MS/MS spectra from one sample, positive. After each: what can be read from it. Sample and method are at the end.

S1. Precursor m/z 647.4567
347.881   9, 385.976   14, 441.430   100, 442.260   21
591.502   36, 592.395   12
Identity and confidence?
Composition C42H64O3P+; not identified further. This scan alone may not settle the call. It comes off at 24.4 min.

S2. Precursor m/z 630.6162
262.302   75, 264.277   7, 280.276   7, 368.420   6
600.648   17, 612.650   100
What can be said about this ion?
Composition C42H80NO2+; not identified further. This scan alone may not settle the call. Much of the strong signal is not assigned to this ion. It comes off at 24.5 min.

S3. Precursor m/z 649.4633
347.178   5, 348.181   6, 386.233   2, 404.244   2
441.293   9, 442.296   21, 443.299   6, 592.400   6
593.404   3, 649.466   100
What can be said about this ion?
Tentative composition C42H64O3P+. What was isolated is the M+2 isotope of that ion. It comes off at 24.5 min.

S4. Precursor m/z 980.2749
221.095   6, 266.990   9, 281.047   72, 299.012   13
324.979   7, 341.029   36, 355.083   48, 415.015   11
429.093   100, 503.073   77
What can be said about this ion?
Likely siloxane background ion. This scan alone may not settle the call. It comes off at 24.5 min.

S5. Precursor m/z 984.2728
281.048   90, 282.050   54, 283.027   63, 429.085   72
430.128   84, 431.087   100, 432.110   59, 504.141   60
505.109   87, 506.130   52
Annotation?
Likely siloxane background ion. This scan alone may not settle the call. It comes off at 24.5 min.

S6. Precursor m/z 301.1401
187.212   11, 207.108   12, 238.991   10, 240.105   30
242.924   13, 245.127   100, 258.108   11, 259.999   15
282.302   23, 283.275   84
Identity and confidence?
Tentative composition C16H22NaO4+. This scan alone may not settle the call. It comes off at 24.5 min.

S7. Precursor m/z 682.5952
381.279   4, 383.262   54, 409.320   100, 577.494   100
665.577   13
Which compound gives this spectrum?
Tentative composition C41H80NO6+. This scan alone may not settle the call. Much of the strong signal is not assigned to this ion. It comes off at 24.6 min.

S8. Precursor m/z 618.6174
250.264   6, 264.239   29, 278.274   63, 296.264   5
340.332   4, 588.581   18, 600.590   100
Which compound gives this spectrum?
Composition C41H80NO2+; not identified further. This scan alone may not settle the call. It comes off at 24.6 min.

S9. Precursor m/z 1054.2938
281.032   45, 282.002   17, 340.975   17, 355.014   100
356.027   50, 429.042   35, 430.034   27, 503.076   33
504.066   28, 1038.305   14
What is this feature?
Likely siloxane background ion. This scan alone may not settle the call. It comes off at 24.9 min.

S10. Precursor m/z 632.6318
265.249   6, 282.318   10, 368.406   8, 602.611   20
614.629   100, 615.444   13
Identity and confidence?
Composition C42H82NO2+; not identified further. This scan alone may not settle the call. It comes off at 25.1 min.

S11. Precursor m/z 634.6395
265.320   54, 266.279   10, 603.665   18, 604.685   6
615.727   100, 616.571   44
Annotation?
Tentative composition C42H82NO2+. What was isolated is the M+2 isotope of that ion. It comes off at 25.2 min.

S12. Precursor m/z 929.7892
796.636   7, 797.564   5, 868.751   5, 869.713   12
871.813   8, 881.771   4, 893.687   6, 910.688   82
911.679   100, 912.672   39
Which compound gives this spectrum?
Composition C57H105N2O7+; not identified further. This ion alone may not settle the call. It comes off at 25.2 min.

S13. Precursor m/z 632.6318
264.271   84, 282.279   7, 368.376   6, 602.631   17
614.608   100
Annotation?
Tentative composition C42H82NO2+. This scan alone may not settle the call. It comes off at 25.3 min.

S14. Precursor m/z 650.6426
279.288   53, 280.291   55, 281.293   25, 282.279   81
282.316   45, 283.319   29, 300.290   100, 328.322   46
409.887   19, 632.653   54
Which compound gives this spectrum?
Likely formula C42H83NO3 ([M+H]+, ion C42H84NO3+). It comes off at 25.3 min.

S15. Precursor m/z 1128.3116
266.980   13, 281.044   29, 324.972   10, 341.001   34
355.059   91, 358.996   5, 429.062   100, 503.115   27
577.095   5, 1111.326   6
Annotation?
Likely siloxane background ion. This scan alone may not settle the call. It comes off at 25.3 min.

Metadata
Species: Homo sapiens
Preparation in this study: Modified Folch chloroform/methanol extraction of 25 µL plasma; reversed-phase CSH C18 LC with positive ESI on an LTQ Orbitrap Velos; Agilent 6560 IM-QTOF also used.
Material: plasma
Extract: modified Folch chloroform/methanol
Method: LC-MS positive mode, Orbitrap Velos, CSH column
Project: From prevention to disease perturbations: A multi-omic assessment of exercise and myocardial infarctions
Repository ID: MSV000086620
